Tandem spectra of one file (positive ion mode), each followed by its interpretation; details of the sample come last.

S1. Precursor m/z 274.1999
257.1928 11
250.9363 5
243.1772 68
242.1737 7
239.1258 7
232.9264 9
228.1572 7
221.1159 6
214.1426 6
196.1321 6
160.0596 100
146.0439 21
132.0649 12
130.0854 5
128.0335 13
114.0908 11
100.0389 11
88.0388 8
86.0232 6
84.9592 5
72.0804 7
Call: Best ion formula, uncertain: C14H28NO4+. Another ion of the same compound would help confirm this. Confidence 0.72. Eluted at 4.4 min.
Assigned peaks: 72.0804 C4H10N+; 86.0232 C3H4NO2+; 88.0388 C3H6NO2+; 100.0389 C4H6NO2+; 114.0908 C6H12NO+; 128.0335 C5H6NO3+; 130.0854 C6H12NO2+; 132.0649 C5H10NO3+; 146.0439 C5H8NO4+; 160.0596 C6H10NO4+; 196.1321 C11H18NO2+; 214.1426 C11H20NO3+; 242.1737 C13H24NO3+

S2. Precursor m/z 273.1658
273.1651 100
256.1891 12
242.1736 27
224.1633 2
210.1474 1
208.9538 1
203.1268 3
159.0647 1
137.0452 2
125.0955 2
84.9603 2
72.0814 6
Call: Composition C12H26NaO5+; not identified further. Another ion of the same compound would help confirm this. Eluted at 4.5 min.

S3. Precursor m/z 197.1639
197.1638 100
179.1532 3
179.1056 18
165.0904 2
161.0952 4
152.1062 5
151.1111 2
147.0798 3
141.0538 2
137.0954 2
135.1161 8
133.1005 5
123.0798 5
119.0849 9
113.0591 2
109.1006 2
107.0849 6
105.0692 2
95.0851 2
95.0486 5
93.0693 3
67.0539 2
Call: Best ion formula, uncertain: C11H21N2O+. Confidence 0.79. Eluted at 4.5 min.
Assigned peaks: 67.0539 C5H7+; 93.0693 C7H9+; 95.0486 C6H7O+; 95.0851 C7H11+; 105.0692 C8H9+; 107.0849 C8H11+; 109.1006 C8H13+; 119.0849 C9H11+; 123.0798 C8H11O+; 133.1005 C10H13+; 135.1161 C10H15+; 137.0954 C9H13O+; 151.1111 C10H15O+; 152.1062 C9H14NO+; 179.1532 C11H19N2+; 197.1638 C11H21N2O+ (precursor)

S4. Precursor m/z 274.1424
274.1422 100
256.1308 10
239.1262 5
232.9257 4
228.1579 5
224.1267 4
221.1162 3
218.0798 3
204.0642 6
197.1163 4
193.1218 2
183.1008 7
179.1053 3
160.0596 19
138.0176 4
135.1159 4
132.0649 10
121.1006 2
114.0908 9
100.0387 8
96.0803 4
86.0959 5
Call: Best ion formula, uncertain: C16H20NO3+. Confidence 0.88. Eluted at 4.6 min.
Assigned peaks: 86.0959 C5H12N+; 96.0803 C6H10N+; 100.0387 C4H6NO2+; 114.0908 C6H12NO+; 121.1006 C9H13+; 132.0649 C5H10NO3+; 135.1159 C10H15+; 138.0176 C6H4NO3+; 179.1053 C11H15O2+; 183.1008 C10H15O3+; 193.1218 C12H17O2+; 197.1163 C11H17O3+; 204.0642 C11H10NO3+; 218.0798 C12H12NO3+; 221.1162 C13H17O3+; 224.1267 C12H18NO3+; 274.1422 C16H20NO3+ (precursor)

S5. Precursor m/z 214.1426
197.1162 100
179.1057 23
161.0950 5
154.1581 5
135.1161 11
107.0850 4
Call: Likely Loliolide, CC1(C)CC(O)CC2(C)OC(=O)C=C12 (C11H16O3, [M+NH4]+). Confidence 0.76. Eluted at 4.6 min.
Candidates for C11H16O3 [M+NH4]+, with the chance of each: Loliolide, CC1(C)CC(O)CC2(C)OC(=O)C=C12, p=76%; 8-hydroxy-5,5-dimethyl-4-oxatricyclo[5.2.1.02,6]decan-3-one, CC1(C)OC(=O)C2C3CC(O)C(C3)C21, p=7%; other, p=17%
Assigned peaks: 107.0850 C8H11+; 135.1161 C10H15+; 161.0950 C11H13O+; 179.1057 C11H15O2+; 197.1162 C11H17O3+

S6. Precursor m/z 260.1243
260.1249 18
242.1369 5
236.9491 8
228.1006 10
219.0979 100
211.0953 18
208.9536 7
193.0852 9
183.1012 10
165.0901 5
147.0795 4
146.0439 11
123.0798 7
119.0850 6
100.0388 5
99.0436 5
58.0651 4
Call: C13H19NNaO3+; most likely C13H19NO3 as [M+Na]+. No structure assigned. Another ion of the same compound would help confirm this. Confidence 0.71. Eluted at 4.6 min.
Assigned peaks: 58.0651 C3H8N+; 99.0436 C5H7O2+; 100.0388 C4H6NO2+; 119.0850 C9H11+; 123.0798 C8H11O+; 147.0795 C10H11O+; 165.0901 C10H13O2+; 183.1012 C10H15O3+; 193.0852 C11H13O3+; 219.0979 C11H16NaO3+; 260.1249 C13H19NNaO3+ (precursor)

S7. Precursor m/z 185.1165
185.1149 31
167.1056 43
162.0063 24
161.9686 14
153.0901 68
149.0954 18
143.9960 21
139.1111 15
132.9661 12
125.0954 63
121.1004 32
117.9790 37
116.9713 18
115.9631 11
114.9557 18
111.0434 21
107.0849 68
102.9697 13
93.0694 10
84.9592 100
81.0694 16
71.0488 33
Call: C10H17O3+; most likely C10H16O3 as [M+H]+. No structure assigned. Confidence 0.84. Eluted at 4.6 min.
Assigned peaks: 71.0488 C4H7O+; 81.0694 C6H9+; 93.0694 C7H9+; 107.0849 C8H11+; 111.0434 C6H7O2+; 121.1004 C9H13+; 125.0954 C8H13O+; 139.1111 C9H15O+; 149.0954 C10H13O+; 153.0901 C9H13O2+; 167.1056 C10H15O2+; 185.1149 C10H17O3+ (precursor)

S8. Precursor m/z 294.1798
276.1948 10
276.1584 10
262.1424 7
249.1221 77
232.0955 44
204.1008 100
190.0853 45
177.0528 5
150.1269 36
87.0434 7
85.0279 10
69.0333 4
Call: Best ion formula, uncertain: C15H24N3O3+. Confidence 0.51. Eluted at 4.7 min.
Assigned peaks: 69.0333 C4H5O+; 85.0279 C4H5O2+; 87.0434 C4H7O2+; 150.1269 C10H16N+; 177.0528 C10H9O3+; 190.0853 C11H12NO2+; 204.1008 C12H14NO2+; 249.1221 C13H17N2O3+

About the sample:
Source given for the study: environmental samples
Study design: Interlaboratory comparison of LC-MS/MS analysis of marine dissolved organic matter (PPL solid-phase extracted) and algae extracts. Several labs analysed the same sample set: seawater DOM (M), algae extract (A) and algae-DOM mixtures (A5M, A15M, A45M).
This injection: material: algae extract; extract: PPL solid-phase extraction; method: laboratory 30
Dataset: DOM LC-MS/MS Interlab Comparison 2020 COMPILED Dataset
